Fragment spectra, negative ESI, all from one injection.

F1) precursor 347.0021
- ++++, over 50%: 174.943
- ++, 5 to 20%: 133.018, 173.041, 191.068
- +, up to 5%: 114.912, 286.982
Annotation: Likely inorganic or metal-containing ion. This scan alone may not settle the call. Retention time: 18.0 min. Collision energy 35.

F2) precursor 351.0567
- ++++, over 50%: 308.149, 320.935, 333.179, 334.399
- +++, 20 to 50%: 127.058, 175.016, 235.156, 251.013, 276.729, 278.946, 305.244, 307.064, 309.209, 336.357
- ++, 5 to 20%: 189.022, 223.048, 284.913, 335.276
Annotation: Best ion formula, uncertain: C12H15O12-. This ion alone may not settle the call. Some main peaks are unassigned, so the spectrum may be mixed. Retention time: 18.2 min. Collision energy 35.

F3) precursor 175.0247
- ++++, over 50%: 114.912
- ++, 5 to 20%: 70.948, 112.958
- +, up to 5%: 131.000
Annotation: Best ion formula, uncertain: C6H7O6-. This scan alone may not settle the call. Some main peaks are unassigned, so the spectrum may be mixed. Retention time: 17.9 min. Collision energy 35.

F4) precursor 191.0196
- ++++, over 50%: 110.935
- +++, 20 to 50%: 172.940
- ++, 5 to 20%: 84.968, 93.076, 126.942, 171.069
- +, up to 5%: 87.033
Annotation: Best ion formula, uncertain: C6H7O7-. This scan alone may not settle the call. Some main peaks are unassigned, so the spectrum may be mixed. The spectrum may be mixed. Retention time: 17.8 min. Collision energy 35.

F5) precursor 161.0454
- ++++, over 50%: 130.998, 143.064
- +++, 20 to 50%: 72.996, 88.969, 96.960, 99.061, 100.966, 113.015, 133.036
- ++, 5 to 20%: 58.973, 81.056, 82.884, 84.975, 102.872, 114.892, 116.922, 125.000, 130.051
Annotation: Best ion formula, uncertain: C6H9O5-. Some main peaks are unassigned, so the spectrum may be mixed. Retention time: 17.8 min. Collision energy 35.

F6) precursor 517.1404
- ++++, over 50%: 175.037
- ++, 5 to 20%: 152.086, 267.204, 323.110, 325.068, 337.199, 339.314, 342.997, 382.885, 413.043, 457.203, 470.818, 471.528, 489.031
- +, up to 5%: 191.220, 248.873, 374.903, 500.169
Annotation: Best ion formula, uncertain: C18H29O17-. This scan alone may not settle the call. Some main peaks are unassigned, so the spectrum may be mixed. Retention time: 17.8 min. Collision energy 35.

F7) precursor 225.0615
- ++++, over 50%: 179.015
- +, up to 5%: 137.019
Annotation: Best ion formula, uncertain: C7H13O8-. This scan alone may not settle the call. Some main peaks are unassigned, so the spectrum may be mixed. The spectrum may be mixed. Retention time: 18.2 min. Collision energy 35.

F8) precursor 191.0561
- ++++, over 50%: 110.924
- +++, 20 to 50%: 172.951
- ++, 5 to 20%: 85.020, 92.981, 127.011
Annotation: Best ion formula, uncertain: C7H11O6-. This scan alone may not settle the call. Some main peaks are unassigned, so the spectrum may be mixed. The spectrum may be mixed. Retention time: 17.8 min. Collision energy 35.

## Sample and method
Listed for the study as a whole: Petroselinum crispum, blank sample
Acquired on: LTQ-FT (Thermo Fisher Scientific)
Sample: cultivar: Paramount; tissue: shoot; treatment: greenhouse grown
Study: LC-MS analysis of parsley
